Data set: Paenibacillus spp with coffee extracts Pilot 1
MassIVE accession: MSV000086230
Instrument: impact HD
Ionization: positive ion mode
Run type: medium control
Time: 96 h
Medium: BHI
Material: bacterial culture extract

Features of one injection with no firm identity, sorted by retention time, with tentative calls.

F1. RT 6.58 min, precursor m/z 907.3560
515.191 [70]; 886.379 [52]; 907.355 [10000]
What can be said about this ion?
Best ion formula, uncertain: C42H60NaO20+. This scan alone may not settle the call.
Assigned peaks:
515.191 C27H31O10+
907.355 C42H60NaO20+ precursor

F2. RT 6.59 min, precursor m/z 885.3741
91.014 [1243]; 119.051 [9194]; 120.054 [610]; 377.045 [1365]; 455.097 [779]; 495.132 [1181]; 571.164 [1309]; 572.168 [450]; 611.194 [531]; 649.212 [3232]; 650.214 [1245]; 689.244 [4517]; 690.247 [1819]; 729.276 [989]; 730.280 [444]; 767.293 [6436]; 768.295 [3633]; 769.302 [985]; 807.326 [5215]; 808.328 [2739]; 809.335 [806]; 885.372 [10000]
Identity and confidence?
Best ion formula, uncertain: C42H61O20+. Another ion of the same compound would help confirm this.

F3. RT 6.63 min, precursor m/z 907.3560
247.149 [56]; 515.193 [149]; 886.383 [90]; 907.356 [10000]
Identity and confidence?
Best ion formula, uncertain: C42H60NaO20+. This scan alone may not settle the call.
